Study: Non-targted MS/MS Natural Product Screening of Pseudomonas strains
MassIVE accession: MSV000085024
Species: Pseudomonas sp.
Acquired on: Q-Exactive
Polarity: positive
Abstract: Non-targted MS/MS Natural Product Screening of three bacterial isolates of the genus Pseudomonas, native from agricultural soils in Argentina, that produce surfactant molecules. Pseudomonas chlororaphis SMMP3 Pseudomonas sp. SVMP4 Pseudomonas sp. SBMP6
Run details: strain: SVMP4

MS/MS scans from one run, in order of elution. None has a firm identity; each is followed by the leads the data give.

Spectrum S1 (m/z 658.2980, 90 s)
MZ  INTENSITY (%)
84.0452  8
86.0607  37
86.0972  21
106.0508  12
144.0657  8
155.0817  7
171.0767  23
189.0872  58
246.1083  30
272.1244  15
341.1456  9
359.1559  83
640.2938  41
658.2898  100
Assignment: Small ions: 171.0767 C7H11N2O3+, 155.0817 C7H11N2O2+, 144.0657 C6H10NO3+, 86.0607 C4H8NO+.

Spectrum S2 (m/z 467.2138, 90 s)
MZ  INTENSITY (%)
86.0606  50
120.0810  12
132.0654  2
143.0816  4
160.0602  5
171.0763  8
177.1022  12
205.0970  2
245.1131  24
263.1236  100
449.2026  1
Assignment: Ranked ion formulas (unconfirmed): C21H31N4O8+ (score 0.58, explains 100%). The first would be C21H30N4O8 as [M+H]+. If C21H31N4O8+: assigned ions: 263.1236 C10H19N2O6+, 245.1131 C10H17N2O5+, 177.1022 C10H13N2O+, 171.0763 C7H11N2O3+, 160.0602 C6H10NO4+, 120.0810 C8H10N+, 86.0606 C4H8NO+.

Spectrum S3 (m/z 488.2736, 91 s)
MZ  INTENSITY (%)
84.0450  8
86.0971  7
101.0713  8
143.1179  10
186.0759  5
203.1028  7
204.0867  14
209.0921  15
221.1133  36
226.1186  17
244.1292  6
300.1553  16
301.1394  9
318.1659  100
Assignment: Ranked ion formulas (unconfirmed): C24H39N3NaO6+ (score 0.34, explains 93%). Small ions: 143.1179 C7H15N2O+, 101.0713 C4H9N2O+, 84.0450 C4H6NO+.

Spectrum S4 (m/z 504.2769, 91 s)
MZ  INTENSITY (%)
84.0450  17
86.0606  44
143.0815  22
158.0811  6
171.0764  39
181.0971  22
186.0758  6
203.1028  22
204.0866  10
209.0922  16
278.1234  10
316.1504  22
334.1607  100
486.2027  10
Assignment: Small ions: 171.0764 C7H11N2O3+, 158.0811 C7H12NO3+, 143.0815 C6H11N2O2+, 86.0606 C4H8NO+, 84.0450 C4H6NO+. Possible markers: 84.0450 (glutamate or glutamine fragment).

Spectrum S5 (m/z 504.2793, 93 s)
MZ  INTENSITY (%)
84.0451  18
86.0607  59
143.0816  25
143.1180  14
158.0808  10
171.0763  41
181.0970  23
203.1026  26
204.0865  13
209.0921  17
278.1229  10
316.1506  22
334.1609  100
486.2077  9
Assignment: Small ions: 171.0763 C7H11N2O3+, 143.1180 C7H15N2O+, 143.0816 C6H11N2O2+, 86.0607 C4H8NO+.

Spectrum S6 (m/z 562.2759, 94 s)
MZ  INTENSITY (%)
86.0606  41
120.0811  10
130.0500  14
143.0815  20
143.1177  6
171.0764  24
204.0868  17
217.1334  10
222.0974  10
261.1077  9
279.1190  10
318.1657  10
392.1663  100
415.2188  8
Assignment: Ranked ion formulas (unconfirmed): C28H40N3O9+ (score 0.50, explains 93%). The first would be C28H39N3O9 as [M+H]+. If C28H40N3O9+: peaks explained: 392.1663 C15H26N3O9+, 318.1657 C13H24N3O6+, 279.1190 C10H19N2O7+, 261.1077 C10H17N2O6+, 222.0974 C8H16NO6+, 217.1334 C13H17N2O+, 204.0868 C8H14NO5+, 171.0764 C7H11N2O3+, 143.1177 C7H15N2O+, 143.0815 C6H11N2O2+, 130.0500 C5H8NO3+, 120.0811 C8H10N+, 86.0606 C4H8NO+.

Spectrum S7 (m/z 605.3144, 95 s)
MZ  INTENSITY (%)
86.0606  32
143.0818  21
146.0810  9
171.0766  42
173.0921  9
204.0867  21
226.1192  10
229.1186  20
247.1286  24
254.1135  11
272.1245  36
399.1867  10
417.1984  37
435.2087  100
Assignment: Ion C25H45N6O11+, likely [M+H]+ of C25H44N6O11; structure open. Class: Carboxylic acids and derivatives.
Assigned peaks: m/z 86.0606 C4H8NO+ | m/z 143.0818 C6H11N2O2+ | m/z 146.0810 C6H12NO3+ | m/z 171.0766 C7H11N2O3+ | m/z 173.0921 C7H13N2O3+ | m/z 204.0867 C8H14NO5+ | m/z 226.1192 C10H16N3O3+ | m/z 229.1186 C10H17N2O4+ | m/z 247.1286 C10H19N2O5+ | m/z 254.1135 C11H16N3O4+ | m/z 272.1245 C11H18N3O5+ | m/z 417.1984 C17H29N4O8+ | m/z 435.2087 C17H31N4O9+

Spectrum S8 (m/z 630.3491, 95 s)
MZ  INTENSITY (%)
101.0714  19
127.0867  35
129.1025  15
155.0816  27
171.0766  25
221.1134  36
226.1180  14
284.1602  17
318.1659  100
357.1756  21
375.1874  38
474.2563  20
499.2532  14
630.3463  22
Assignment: Small ions: 171.0766 C7H11N2O3+, 155.0816 C7H11N2O2+, 129.1025 C6H13N2O+, 127.0867 C6H11N2O+, 101.0714 C4H9N2O+.

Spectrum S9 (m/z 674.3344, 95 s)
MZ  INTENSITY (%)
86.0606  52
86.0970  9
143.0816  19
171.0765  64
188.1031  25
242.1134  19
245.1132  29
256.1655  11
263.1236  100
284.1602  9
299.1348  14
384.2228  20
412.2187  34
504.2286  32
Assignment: Small ions: 171.0765 C7H11N2O3+, 143.0816 C6H11N2O2+, 86.0970 C5H12N+, 86.0606 C4H8NO+.

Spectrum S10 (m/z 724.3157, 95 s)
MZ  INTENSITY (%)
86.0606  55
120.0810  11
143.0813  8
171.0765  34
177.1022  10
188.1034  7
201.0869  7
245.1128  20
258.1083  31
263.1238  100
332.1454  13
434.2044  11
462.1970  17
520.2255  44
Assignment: Small ions: 171.0765 C7H11N2O3+, 143.0813 C6H11N2O2+, 120.0810 C8H10N+, 86.0606 C4H8NO+.

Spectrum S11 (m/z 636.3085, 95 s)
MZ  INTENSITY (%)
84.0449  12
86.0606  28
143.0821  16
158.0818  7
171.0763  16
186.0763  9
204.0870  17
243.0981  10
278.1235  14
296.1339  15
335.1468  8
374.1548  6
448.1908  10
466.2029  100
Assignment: Small ions: 171.0763 C7H11N2O3+, 158.0818 C7H12NO3+, 143.0821 C6H11N2O2+, 86.0606 C4H8NO+, 84.0449 C4H6NO+.

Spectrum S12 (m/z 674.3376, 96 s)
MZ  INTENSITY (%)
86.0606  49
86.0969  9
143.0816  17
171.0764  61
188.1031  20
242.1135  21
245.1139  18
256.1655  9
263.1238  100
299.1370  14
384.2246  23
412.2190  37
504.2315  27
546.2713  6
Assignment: Small ions: 171.0764 C7H11N2O3+, 143.0816 C6H11N2O2+, 86.0969 C5H12N+, 86.0606 C4H8NO+.

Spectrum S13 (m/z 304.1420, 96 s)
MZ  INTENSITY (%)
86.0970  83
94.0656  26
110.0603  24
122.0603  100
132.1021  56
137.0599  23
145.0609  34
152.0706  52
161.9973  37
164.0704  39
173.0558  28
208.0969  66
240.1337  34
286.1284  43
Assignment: Small ions: 152.0706 C8H10NO2+, 145.0609 C5H9N2O3+, 137.0599 C8H9O2+, 132.1021 C6H14NO2+, 122.0603 C7H8NO+, 110.0603 C6H8NO+, 94.0656 C6H8N+, 86.0970 C5H12N+. Possible markers: 86.0970 (leucine or isoleucine immonium).

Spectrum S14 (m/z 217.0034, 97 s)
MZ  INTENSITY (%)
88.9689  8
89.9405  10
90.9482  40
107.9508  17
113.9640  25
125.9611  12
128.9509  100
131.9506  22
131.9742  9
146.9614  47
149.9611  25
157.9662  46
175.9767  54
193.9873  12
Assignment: Likely inorganic or metal-containing ion.

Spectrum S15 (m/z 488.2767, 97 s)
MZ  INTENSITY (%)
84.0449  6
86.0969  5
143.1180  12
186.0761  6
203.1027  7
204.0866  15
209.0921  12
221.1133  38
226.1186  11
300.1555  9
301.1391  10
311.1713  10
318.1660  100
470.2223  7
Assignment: Small ions: 143.1180 C7H15N2O+, 86.0969 C5H12N+, 84.0449 C4H6NO+.

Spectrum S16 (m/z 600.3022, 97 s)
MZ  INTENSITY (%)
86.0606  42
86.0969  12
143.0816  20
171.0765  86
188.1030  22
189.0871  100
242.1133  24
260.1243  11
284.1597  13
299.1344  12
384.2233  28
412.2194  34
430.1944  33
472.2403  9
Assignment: Small ions: 171.0765 C7H11N2O3+, 143.0816 C6H11N2O2+, 86.0969 C5H12N+, 86.0606 C4H8NO+.

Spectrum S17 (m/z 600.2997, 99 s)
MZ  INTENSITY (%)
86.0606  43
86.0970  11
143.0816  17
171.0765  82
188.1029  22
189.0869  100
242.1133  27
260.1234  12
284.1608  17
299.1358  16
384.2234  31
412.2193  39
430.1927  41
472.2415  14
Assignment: Ion C25H42N7O10+, likely [M+H]+ of C25H41N7O10; structure open.
Assigned peaks: m/z 86.0606 C4H8NO+ | m/z 86.0970 C5H12N+ | m/z 143.0816 C6H11N2O2+ | m/z 171.0765 C7H11N2O3+ | m/z 188.1029 C7H14N3O3+ | m/z 189.0869 C7H13N2O4+ | m/z 242.1133 C10H16N3O4+ | m/z 260.1234 C8H16N6O4+• | m/z 284.1608 C13H22N3O4+ | m/z 299.1358 C12H19N4O5+ | m/z 384.2234 C16H34NO9+ | m/z 430.1927 C17H28N5O8+ | m/z 472.2415 C20H34N5O8+

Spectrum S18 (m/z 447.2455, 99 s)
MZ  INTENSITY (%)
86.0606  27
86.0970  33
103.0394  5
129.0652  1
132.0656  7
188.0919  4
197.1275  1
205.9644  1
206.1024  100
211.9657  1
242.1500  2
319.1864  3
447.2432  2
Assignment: Ranked ion formulas (unconfirmed): C19H35N4O8+ (score 0.10, explains 87%). Small ions: 132.0656 C5H10NO3+, 103.0394 C4H7O3+, 86.0970 C5H12N+, 86.0606 C4H8NO+. Possible markers: 86.0970 (leucine or isoleucine immonium).

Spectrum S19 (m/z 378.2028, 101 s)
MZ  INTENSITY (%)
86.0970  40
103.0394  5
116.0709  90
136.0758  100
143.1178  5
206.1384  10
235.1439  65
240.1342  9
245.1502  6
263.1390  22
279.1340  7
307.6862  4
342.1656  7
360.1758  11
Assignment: Tentatively Val-Tyr-Pro, CC(C)C(N)C(=O)NC(Cc1ccc(O)cc1)C(=O)N1CCCC1C(=O)O or a related isomer (C19H27N3O5, [M+H]+). Class: Carboxylic acids and derivatives.
Assigned peaks: m/z 86.0970 C5H12N+ | m/z 103.0394 C4H7O3+ | m/z 116.0709 C5H10NO2+ | m/z 136.0758 C8H10NO+ | m/z 143.1178 C7H15N2O+ | m/z 206.1384 C9H20NO4+ | m/z 235.1439 C13H19N2O2+ | m/z 240.1342 C11H18N3O3+ | m/z 245.1502 C11H21N2O4+ | m/z 263.1390 C14H19N2O3+ | m/z 279.1340 C14H19N2O4+ (loss of C5H9NO)
Structure candidates for C19H27N3O5 [M+H]+, most likely first: Val-Tyr-Pro, CC(C)C(N)C(=O)NC(Cc1ccc(O)cc1)C(=O)N1CCCC1C(=O)O 34% | Tyr-Val-Pro, CC(C)C(NC(=O)C(N)Cc1ccc(O)cc1)C(=O)N1CCCC1C(=O)O 9% | none of these 57%

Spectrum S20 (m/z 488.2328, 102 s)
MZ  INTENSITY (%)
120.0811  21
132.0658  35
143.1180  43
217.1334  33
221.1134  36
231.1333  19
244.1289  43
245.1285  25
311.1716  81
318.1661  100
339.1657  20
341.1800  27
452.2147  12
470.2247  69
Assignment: Small ions: 143.1180 C7H15N2O+, 132.0658 C5H10NO3+, 120.0811 C8H10N+. Possible markers: 120.0811 (phenylalanine immonium).

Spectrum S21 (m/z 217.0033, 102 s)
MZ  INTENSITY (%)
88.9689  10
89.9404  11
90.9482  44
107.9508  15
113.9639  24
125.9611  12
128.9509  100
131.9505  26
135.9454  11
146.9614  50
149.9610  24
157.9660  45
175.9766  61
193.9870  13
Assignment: Likely inorganic or metal-containing ion.

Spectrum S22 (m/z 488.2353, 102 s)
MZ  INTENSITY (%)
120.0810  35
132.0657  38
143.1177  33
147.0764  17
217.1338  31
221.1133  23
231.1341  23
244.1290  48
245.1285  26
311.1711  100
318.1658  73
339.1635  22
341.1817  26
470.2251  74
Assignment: Ranked ion formulas (unconfirmed): C20H34N5O9+ (score 0.51, explains 91%). The first would be C20H33N5O9 as [M+H]+. If C20H34N5O9+: main product ions: 470.2251 C20H32N5O8+, 318.1658 C13H24N3O6+, 245.1285 C14H17N2O2+, 244.1290 C10H18N3O4+, 231.1341 C10H19N2O4+, 221.1133 C8H17N2O5+, 217.1338 C13H17N2O+, 147.0764 C5H11N2O3+, 143.1177 C7H15N2O+, 132.0657 C5H10NO3+, 120.0810 C8H10N+. Neutral losses: H2O to 470.2251.

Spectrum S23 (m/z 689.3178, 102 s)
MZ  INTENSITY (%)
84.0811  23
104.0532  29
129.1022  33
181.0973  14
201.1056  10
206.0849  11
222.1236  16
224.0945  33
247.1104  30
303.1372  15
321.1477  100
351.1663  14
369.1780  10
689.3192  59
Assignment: Ranked ion formulas (unconfirmed): C38H49N4O4S2+ (score 0.12, explains 100%). Small ions: 129.1022 C6H13N2O+, 84.0811 C5H10N+. Possible markers: 84.0811 (lysine or pipecolate immonium).

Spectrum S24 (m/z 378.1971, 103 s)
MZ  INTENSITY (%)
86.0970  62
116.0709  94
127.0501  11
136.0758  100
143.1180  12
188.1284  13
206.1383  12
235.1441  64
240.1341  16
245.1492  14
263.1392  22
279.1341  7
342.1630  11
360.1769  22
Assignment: Small ions: 143.1180 C7H15N2O+, 136.0758 C8H10NO+, 127.0501 C5H7N2O2+, 116.0709 C5H10NO2+, 86.0970 C5H12N+. Possible markers: 136.0758 (tyrosine immonium), 86.0970 (leucine or isoleucine immonium).

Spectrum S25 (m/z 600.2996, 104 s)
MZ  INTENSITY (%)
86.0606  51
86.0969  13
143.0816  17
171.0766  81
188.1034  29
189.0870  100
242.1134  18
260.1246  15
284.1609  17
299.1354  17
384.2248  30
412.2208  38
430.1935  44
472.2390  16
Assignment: Ion C25H42N7O10+, likely [M+H]+ of C25H41N7O10; structure open.
Assigned peaks: m/z 86.0606 C4H8NO+ | m/z 86.0969 C5H12N+ | m/z 143.0816 C6H11N2O2+ | m/z 171.0766 C7H11N2O3+ | m/z 188.1034 C7H14N3O3+ | m/z 189.0870 C7H13N2O4+ | m/z 242.1134 C10H16N3O4+ | m/z 260.1246 C10H18N3O5+ | m/z 284.1609 C13H22N3O4+ | m/z 299.1354 C12H19N4O5+ | m/z 384.2248 C17H30N5O5+ | m/z 430.1935 C17H28N5O8+

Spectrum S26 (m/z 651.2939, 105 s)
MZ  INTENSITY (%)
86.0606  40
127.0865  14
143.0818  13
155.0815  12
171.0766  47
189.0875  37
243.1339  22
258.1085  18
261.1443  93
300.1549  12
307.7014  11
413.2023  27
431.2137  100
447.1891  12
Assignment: Small ions: 171.0766 C7H11N2O3+, 155.0815 C7H11N2O2+, 143.0818 C6H11N2O2+, 127.0865 C6H11N2O+, 86.0606 C4H8NO+.

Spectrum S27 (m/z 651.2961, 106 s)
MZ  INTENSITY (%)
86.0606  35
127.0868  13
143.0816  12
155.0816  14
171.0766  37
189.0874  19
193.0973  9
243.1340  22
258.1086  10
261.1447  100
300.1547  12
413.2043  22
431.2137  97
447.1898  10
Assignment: Ranked ion formulas (unconfirmed): C27H44N6NaO11+ (score 0.13, explains 100%). Small ions: 171.0766 C7H11N2O3+, 155.0816 C7H11N2O2+, 143.0816 C6H11N2O2+, 127.0868 C6H11N2O+, 86.0606 C4H8NO+.

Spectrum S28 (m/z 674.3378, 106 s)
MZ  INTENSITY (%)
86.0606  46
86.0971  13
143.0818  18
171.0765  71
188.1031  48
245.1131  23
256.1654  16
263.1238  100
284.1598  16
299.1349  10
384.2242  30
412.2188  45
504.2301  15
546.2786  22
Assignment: Small ions: 171.0765 C7H11N2O3+, 143.0818 C6H11N2O2+, 86.0606 C4H8NO+.

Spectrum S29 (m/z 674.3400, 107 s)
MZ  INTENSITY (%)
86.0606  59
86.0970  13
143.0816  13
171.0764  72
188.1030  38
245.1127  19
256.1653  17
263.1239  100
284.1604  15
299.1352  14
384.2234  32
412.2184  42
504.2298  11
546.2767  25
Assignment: Ranked ion formulas (unconfirmed): C33H48N5O10+ (score 0.10, explains 100%). Small ions: 171.0764 C7H11N2O3+, 143.0816 C6H11N2O2+, 86.0970 C5H12N+, 86.0606 C4H8NO+.
